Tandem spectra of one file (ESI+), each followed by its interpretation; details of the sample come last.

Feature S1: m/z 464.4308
strong (>30%): 89.060 133.086 464.427 [C26H58NO5+ precursor]
medium (5-30%): 57.070 [C4H9+] 71.086 [C5H11+] 85.101 [C6H13+] 90.977 177.113 195.123 [C8H19O5+] 447.403 [C26H55O5+ (NH3 lost)]
Assignment: Tentatively 2-[2-[2-(2-octadecoxyethoxy)ethoxy]ethoxy]ethanol, CCCCCCCCCCCCCCCCCCOCCOCCOCCOCCO or a related isomer (C26H54O5, [M+NH4]+). Likely class: Organooxygen compounds. Observed at 542 s.
Chance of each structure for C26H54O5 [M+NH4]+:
2-[2-[2-(2-octadecoxyethoxy)ethoxy]ethoxy]ethanol, CCCCCCCCCCCCCCCCCCOCCOCCOCCOCCO 0.66
not listed 0.34

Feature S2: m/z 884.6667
strong (>30%): 227.201 [C14H27O2+]
medium (5-30%): 199.169 [C12H23O2+] 228.204 255.232 [C16H31O2+]
weak (<5%): 57.070
Assignment: Ion C46H94NO14+, likely [M+NH4]+ of C46H90O14; structure open. Observed at 556 s.
Chance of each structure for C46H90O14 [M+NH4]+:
CCCCCCCCCCCC(=O)OCCOCCOCCOCCOCCOCCOCCOCCOCCOCCOCCOC(=O)CCCCCCCCCCC 0.30
CCCCCCCCCCCCCC(=O)OCCOCCOCCOCCOCCOCCOCCOCCOCCOCCOCCOC(=O)CCCCCCCCC (in silico) 0.08
not listed 0.62

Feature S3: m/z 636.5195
strong (>30%): 59.050 [C3H7O+] 227.201 [C14H27O2+] 337.310 [C22H41O2+] 355.263
medium (5-30%): 57.070 [C4H9+] 71.086 [C5H11+] 83.085 [C6H11+] 89.060 133.086 293.284 [C20H37O+]
Assignment: Tentatively CCCCCCCCCCCCCC(=O)OC1CCC2(C)C(C1)CC(O)C1C2CC(O)C2(C)C(C(C)CCC(=O)O)CCC12 or a related isomer (C38H66O6, [M+NH4]+). Likely class: Steroids and steroid derivatives. Observed at 537 s.
Chance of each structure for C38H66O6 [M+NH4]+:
CCCCCCCCCCCCCC(=O)OC1CCC2(C)C(C1)CC(O)C1C2CC(O)C2(C)C(C(C)CCC(=O)O)CCC12 0.33
CCCCCCCCCCCCCC(=O)OC1CC2CC(O)CCC2(C)C2CC(O)C3(C)C(C(C)CCC(=O)O)CCC3C12 (in silico) 0.03
not listed 0.64

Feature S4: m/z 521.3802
strong (>30%): 87.044 [C4H7O2+] 311.294 [C20H39O2+] 312.297 461.360 [C27H50NaO4+ (C2H4O2 lost)] 521.381 [C29H54NaO6+ precursor]
medium (5-30%): 89.060 133.086 401.339 [C25H46NaO2+ (C4H8O4 lost)]
weak (<5%): 57.070 69.070
Assignment: Ion C29H54NaO6+, likely [M+Na]+ of C29H54O6; structure open. Observed at 542 s.

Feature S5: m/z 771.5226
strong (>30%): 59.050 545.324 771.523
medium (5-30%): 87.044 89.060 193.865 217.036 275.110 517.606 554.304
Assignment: Fragments with one fitting formula: 89.060 C4H9O2+, 87.044 C4H7O2+, 59.050 C3H7O+. Possible markers: 89.060 (polyethylene glycol unit). Observed at 556 s.

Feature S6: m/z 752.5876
strong (>30%): 227.201 [C14H27O2+]
medium (5-30%): 171.138 [C10H19O2+] 199.169 [C12H23O2+] 228.204 255.232 [C16H31O2+] 283.263 [C18H35O2+]
weak (<5%): 57.070
Assignment: Tentatively CCCCCCCCCCCC(=O)OCCOCCOCCOCCOCCOCCOCCOCCOC(=O)CCCCCCCCCCC or a related isomer (C40H78O11, [M+NH4]+). Likely class: Glycerolipids. Observed at 562 s.
Chance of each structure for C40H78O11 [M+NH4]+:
CCCCCCCCCCCC(=O)OCCOCCOCCOCCOCCOCCOCCOCCOC(=O)CCCCCCCCCCC 0.52
CCCCCCCCCCCCCC(=O)OCCOCCOCCOCCOCCOCCOCCOCCOC(=O)CCCCCCCCC (in silico) 0.06
not listed 0.42

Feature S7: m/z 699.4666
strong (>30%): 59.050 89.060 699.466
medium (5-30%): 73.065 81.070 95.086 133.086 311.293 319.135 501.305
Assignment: Fragments with one fitting formula: 95.086 C7H11+, 89.060 C4H9O2+, 81.070 C6H9+, 73.065 C4H9O+, 59.050 C3H7O+. Possible markers: 89.060 (polyethylene glycol unit). Observed at 538 s.

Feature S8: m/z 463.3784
strong (>30%): 311.294 [C20H39O2+ (C9H12O2 lost)] 312.297
medium (5-30%): 57.070 [C4H9+] 71.086 [C5H11+] 73.029 [C3H5O2+] 127.075 [C7H11O2+] 139.075 [C8H11O2+] 445.368 [C29H49O3+ (H2O lost)]
weak (<5%): 85.101 [C6H13+] 90.977
Assignment: Ion C29H51O4+, likely [M+H]+ of C29H50O4; structure open. Observed at 539 s.

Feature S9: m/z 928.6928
strong (>30%): 227.201 [C14H27O2+]
medium (5-30%): 199.169 [C12H23O2+] 228.204 255.232 [C16H31O2+]
weak (<5%): 57.070 59.050 [C3H7O+] 89.060 95.086 117.055 171.138
Assignment: Tentatively CCCCCCCCCCCC(=O)OCCOCCOCCOCCOCCOCCOCCOCCOCCOCCOCCOCCOC(=O)CCCCCCCCCCC or a related isomer (C48H94O15, [M+NH4]+). Likely class: Glycerolipids. Observed at 554 s.
Chance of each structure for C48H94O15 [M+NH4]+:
CCCCCCCCCCCC(=O)OCCOCCOCCOCCOCCOCCOCCOCCOCCOCCOCCOCCOC(=O)CCCCCCCCCCC 0.54
CCCCCCCCCCCCCC(=O)OCCOCCOCCOCCOCCOCCOCCOCCOCCOCCOCCOCCOC(=O)CCCCCCCCC (in silico) 0.05
not listed 0.41

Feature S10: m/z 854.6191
strong (>30%): 227.201 [C14H27O2+] 285.206 [C16H29O4+]
medium (5-30%): 59.050 [C3H7O+] 171.138 [C10H19O2+] 199.169 [C12H23O2+] 228.205 255.232 [C16H31O2+] 283.263 [C18H35O2+] 309.278 [C20H37O2+]
weak (<5%): 89.060
Assignment: Ion formula probably C44H88NO14+. Observed at 554 s.

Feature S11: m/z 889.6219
strong (>30%): 889.619 [C46H90NaO14+ precursor]
medium (5-30%): 59.050 [C3H7O+] 117.091 [C6H13O2+] 132.038 227.202 541.376 683.033
Assignment: Tentatively CCCCCCCCCCCC(=O)OCCOCCOCCOCCOCCOCCOCCOCCOCCOCCOCCOC(=O)CCCCCCCCCCC or a related isomer (C46H90O14, [M+Na]+). This scan alone may not settle the call. Observed at 556 s.
Chance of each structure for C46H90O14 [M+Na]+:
CCCCCCCCCCCC(=O)OCCOCCOCCOCCOCCOCCOCCOCCOCCOCCOCCOC(=O)CCCCCCCCCCC 0.51
not listed 0.49

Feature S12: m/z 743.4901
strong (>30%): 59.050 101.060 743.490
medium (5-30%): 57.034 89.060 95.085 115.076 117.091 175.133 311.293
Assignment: Fragments with one fitting formula: 115.076 C6H11O2+, 101.060 C5H9O2+, 95.085 C7H11+, 89.060 C4H9O2+, 59.050 C3H7O+, 57.034 C3H5O+. Possible markers: 89.060 (polyethylene glycol unit). Observed at 536 s.

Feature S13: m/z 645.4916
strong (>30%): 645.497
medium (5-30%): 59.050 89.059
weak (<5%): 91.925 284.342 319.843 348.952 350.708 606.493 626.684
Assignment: Fragments with one fitting formula: 89.059 C4H9O2+, 59.050 C3H7O+. Possible markers: 89.059 (polyethylene glycol unit). Observed at 537 s.

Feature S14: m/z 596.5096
strong (>30%): 89.060 133.086
medium (5-30%): 57.070 [C4H9+] 71.086 [C5H11+] 85.101 [C6H13+] 97.101 [C7H13+] 177.112 311.294 [C20H39O2+] 312.297
weak (<5%): 73.065 [C4H9O+]
Assignment: Tentatively CCCCCCCCCCCCCCCCCCOCCOCCOCCOCCOCCOCCOCCO or a related isomer (C32H66O8, [M+NH4]+). Likely class: Organooxygen compounds. Observed at 538 s.
Chance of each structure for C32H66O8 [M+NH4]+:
CCCCCCCCCCCCCCCCCCOCCOCCOCCOCCOCCOCCOCCO 0.51
not listed 0.49

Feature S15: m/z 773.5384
strong (>30%): 773.540 [C40H78NaO12+ precursor]
medium (5-30%): 59.050 [C3H7O+]
weak (<5%): 57.034 [C3H5O+] 81.070 [C6H9+] 89.060 [C4H9O2+] 95.085 [C7H11+] 117.091 [C6H13O2+] 121.101 [C9H13+] 133.086 573.363 [C28H54NaO10+]
Assignment: Ion C40H78NaO12+, likely [M+Na]+ of C40H78O12; structure open. Observed at 538 s.
Chance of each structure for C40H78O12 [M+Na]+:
CCCCCCCCCCCC(=O)OCCOCCOCCOCCOCCOCCOCCOCCOCCOC(=O)CCCCCCCCC 0.53
not listed 0.47

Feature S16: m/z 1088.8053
strong (>30%): 199.169 [C12H23O2+] 227.201 [C14H27O2+] 255.232 [C16H31O2+] 283.262 [C18H35O2+]
medium (5-30%): 89.060 [C4H9O2+]
weak (<5%): 81.070 95.085 [C7H11+] 133.086 228.203 256.235
Assignment: Ion formula probably C56H114NO18+. Observed at 568 s.
Chance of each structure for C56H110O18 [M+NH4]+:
CCCCCCCCCCCCCC(=O)OCCOCCOCCOCCOCCOCCOCCOCCOCCOCCOCCOCCOCCOCCOCCOC(=O)CCCCCCCCCCC (in silico) 0.18
not listed 0.82

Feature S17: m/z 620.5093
strong (>30%): 227.201 [C14H27O2+]
medium (5-30%): 171.138 [C10H19O2+] 199.169 [C12H23O2+] 228.204 255.232 [C16H31O2+] 283.263 [C18H35O2+]
Assignment: Tentatively CCCCCCCCCCCCCCCC(=O)OCCOCCOCCOCCOCCOC(=O)CCCCCCC or a related isomer (C34H66O8, [M+NH4]+). Likely class: Fatty Acyls. Observed at 569 s.
Chance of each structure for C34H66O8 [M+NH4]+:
CCCCCCCCCCCC(=O)OCCOCCOCCOCCOCCOC(=O)CCCCCCCCCCC 0.30
CCCCCCCCCCCCCCCC(=O)OCCOCCOCCOCCOCCOC(=O)CCCCCCC 0.30
CCCCCCCCCCCCCCCC(=O)OCCOCCOCCOCCOCCOC(=O)C(CC)CCCC 0.04
not listed 0.36

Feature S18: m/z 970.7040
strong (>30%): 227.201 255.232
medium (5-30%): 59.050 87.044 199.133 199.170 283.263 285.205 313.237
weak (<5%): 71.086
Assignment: Fragments with one fitting formula: 87.044 C4H7O2+, 59.050 C3H7O+. Observed at 568 s.

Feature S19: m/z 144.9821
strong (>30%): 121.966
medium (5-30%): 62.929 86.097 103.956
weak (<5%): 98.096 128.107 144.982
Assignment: Reads as inorganic or metal-containing ion. Observed at 555 s.

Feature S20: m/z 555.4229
strong (>30%): 555.424 [C30H60NaO7+ precursor]
medium (5-30%): 59.050 [C3H7O+]
weak (<5%): 71.945 117.091 [C6H13O2+] 277.757 328.891 348.379 395.905 395.964 532.615
Assignment: Ion C30H60NaO7+, likely [M+Na]+ of C30H60O7; structure open. Another ion of the same compound would help confirm this. Observed at 550 s.

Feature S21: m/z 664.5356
strong (>30%): 227.201 [C14H27O2+]
medium (5-30%): 199.169 [C12H23O2+] 228.204 255.232 [C16H31O2+]
weak (<5%): 171.138 [C10H19O2+] 283.263
Assignment: Tentatively CCCCCCCCCCCCCCCC(=O)OCCOCCOCCOCCOCCOCCOC(=O)CCCCCCC or a related isomer (C36H70O9, [M+NH4]+). Observed at 567 s.
Chance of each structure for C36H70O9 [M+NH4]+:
CCCCCCCCCCCCCCCC(=O)OCCOCCOCCOCCOCCOCCOC(=O)CCCCCCC 0.29
CCCCCCCCCCCC(=O)OCCOCCOCCOCCOCCOCCOC(=O)CCCCCCCCCCC 0.28
CCCCCCCCCCCCCC(=O)OCCOCCOCCOCCOCCOCCOC(=O)CCCCCCCCC (in silico) 0.04
not listed 0.39

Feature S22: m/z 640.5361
strong (>30%): 59.050 [C3H7O+] 89.060 133.086 311.293 312.297
medium (5-30%): 57.070 [C4H9+] 71.086 [C5H11+] 85.101 [C6H13+] 177.113 313.302
Assignment: Tentatively CCCCCCCCCCCCCCCCCCOCCOCCOCCOCCOCCOCCOCCOCCO or a related isomer (C34H70O9, [M+NH4]+). Likely class: Organooxygen compounds. Observed at 537 s.
Chance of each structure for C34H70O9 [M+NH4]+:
CCCCCCCCCCCCCCCCCCOCCOCCOCCOCCOCCOCCOCCOCCO 0.52
not listed 0.48

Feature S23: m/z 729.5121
strong (>30%): 729.513 [C38H74NaO11+ precursor]
medium (5-30%): 59.050 [C3H7O+] 73.065 [C4H9O+] 89.060 101.059 [C5H9O2+] 133.086 339.326 [C22H43O2+] 340.329 341.334
weak (<5%): 57.034 [C3H5O+]
Assignment: Ion C38H74NaO11+, likely [M+Na]+ of C38H74O11; structure open. Another ion of the same compound would help confirm this. Observed at 543 s.

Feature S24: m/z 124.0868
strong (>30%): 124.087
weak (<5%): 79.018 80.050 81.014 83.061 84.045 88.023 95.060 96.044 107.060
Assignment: Ion formula C6H10N3+; adduct and structure open. Observed at 549 s.

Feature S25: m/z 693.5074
strong (>30%): 59.050 [C3H7O+] 413.267 [C24H38NaO4+] 693.509 [C42H70NaO6+ precursor]
medium (5-30%): 81.070 [C6H9+] 83.086 [C6H11+] 95.086 [C7H11+] 109.102 [C8H13+] 117.092 [C6H13O2+] 135.116 [C10H15+] 414.269
Assignment: Tentatively cholic acid-C18:2, CCCCCC=CCC=CCCCCCCCC(=O)OC1CCC2(C)C(C1)CC(O)C1C2CC(O)C2(C)C(C(C)CCC(=O)O)CCC12 or a related isomer (C42H70O6, [M+Na]+). This scan alone may not settle the call. Observed at 547 s.
Chance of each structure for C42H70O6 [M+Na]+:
cholic acid-C18:2, CCCCCC=CCC=CCCCCCCCC(=O)OC1CCC2(C)C(C1)CC(O)C1C2CC(O)C2(C)C(C(C)CCC(=O)O)CCC12 0.35
not listed 0.65

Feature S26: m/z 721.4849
strong (>30%): 59.050 [C3H7O+] 73.065 [C4H9O+] 721.481 [C39H70NaO10+ precursor]
medium (5-30%): 57.034 [C3H5O+] 67.055 [C5H7+] 81.070 [C6H9+] 95.085 [C7H11+] 109.101 [C8H13+] 601.445 661.472
Assignment: Ion C39H70NaO10+, likely [M+Na]+ of C39H70O10; structure open. Observed at 545 s.

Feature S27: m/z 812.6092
strong (>30%): 199.169 [C12H23O2+] 227.201 [C14H27O2+]
medium (5-30%): 171.138 [C10H19O2+] 228.204 255.232 [C16H31O2+]
weak (<5%): 57.070 71.086 95.086 200.173
Assignment: [M+NH4]+ of C42H82O13; probably CCCCCCCCCCCC(=O)OCCOCCOCCOCCOCCOCCOCCOCCOCCOCCOC(=O)CCCCCCCCC or a near isomer. Likely class: Glycerolipids. Observed at 536 s.
Chance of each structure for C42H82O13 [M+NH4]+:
CCCCCCCCCCCC(=O)OCCOCCOCCOCCOCCOCCOCCOCCOCCOCCOC(=O)CCCCCCCCC 0.76
not listed 0.24

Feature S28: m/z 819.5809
strong (>30%): 59.050 [C3H7O+] 115.075 [C6H11O2+] 117.091 [C6H13O2+] 819.582 [C42H84NaO13+ precursor]
medium (5-30%): 57.034 [C3H5O+] 81.031 [C3H6NaO+] 81.070 [C6H9+] 87.044 [C4H7O2+] 89.060 [C4H9O2+] 97.065 [C6H9O+]
Assignment: Ion formula probably C42H84NaO13+. Another ion of the same compound would help confirm this. Observed at 543 s.

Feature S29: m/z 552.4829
strong (>30%): 89.060 133.086
medium (5-30%): 57.070 [C4H9+] 71.086 [C5H11+] 85.101 [C6H13+] 126.091 177.112 283.175 [C12H27O7+] 312.296
weak (<5%): 535.456 [C30H63O7+ (NH3 lost)]
Assignment: Tentatively CCCCCCCCCCCCCCCCCCOCCOCCOCCOCCOCCOCCO or a related isomer (C30H62O7, [M+NH4]+). Likely class: Organooxygen compounds. Observed at 540 s.
Chance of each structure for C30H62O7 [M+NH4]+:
CCCCCCCCCCCCCCCCCCOCCOCCOCCOCCOCCOCCO 0.66
not listed 0.34

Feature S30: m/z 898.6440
strong (>30%): 227.201 [C14H27O2+]
medium (5-30%): 59.050 [C3H7O+] 81.070 [C6H9+] 171.138 [C10H19O2+] 199.169 [C12H23O2+] 228.204 255.232 [C16H31O2+] 283.263 [C18H35O2+] 285.206 [C16H29O4+]
weak (<5%): 95.086 [C7H11+]
Assignment: Ion formula probably C46H92NO15+. Observed at 552 s.

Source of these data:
Organism: Homo sapiens
Mass spectrometer: Q Exactive
Study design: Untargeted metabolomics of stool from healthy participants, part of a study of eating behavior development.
Sample metadata: method: C18 RP-UHPLC, Q Exactive, positive mode; clinical group: healthy; extract: ethanol-water (9:1); material: stool
Data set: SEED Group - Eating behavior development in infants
